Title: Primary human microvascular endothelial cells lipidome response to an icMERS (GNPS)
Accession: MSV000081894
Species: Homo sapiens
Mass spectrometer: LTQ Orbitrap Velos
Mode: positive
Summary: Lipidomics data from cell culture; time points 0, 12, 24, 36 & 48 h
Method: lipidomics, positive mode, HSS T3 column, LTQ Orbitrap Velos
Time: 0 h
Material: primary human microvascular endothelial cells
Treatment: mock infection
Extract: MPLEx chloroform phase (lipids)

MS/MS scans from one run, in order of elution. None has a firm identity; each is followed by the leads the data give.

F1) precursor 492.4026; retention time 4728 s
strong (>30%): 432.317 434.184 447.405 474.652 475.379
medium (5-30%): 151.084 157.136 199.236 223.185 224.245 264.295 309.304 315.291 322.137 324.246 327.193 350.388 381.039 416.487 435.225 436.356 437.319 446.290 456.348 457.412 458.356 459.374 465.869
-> Ion formula probably C30H54NO4+.

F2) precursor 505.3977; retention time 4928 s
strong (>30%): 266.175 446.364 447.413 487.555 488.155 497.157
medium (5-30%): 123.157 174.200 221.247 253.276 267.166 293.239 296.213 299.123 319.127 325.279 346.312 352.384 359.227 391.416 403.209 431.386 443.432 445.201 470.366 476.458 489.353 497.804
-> Ion formula probably C30H53N2O4+.

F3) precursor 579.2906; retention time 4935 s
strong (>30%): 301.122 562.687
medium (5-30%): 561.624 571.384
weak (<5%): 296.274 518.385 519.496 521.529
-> Ion formula probably C32H44NaO8+. A better scan would help confirm this.
Assigned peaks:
  m/z 301.122 C21H17O2+

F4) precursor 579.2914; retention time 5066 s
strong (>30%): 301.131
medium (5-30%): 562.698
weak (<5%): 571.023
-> Ion formula probably C32H44NaO8+. A better scan would help confirm this.

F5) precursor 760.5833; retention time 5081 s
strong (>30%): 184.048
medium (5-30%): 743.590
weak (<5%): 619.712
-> Ion formula probably C42H83NO8P+. A better scan would help confirm this.

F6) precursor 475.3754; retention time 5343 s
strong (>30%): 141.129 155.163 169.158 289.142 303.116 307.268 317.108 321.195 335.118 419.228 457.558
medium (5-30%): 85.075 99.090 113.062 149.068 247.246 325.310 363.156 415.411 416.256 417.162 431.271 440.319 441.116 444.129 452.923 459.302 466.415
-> Ion formula probably C30H51O4+. A better scan would help confirm this. Much of the strong signal is not assigned to this ion.
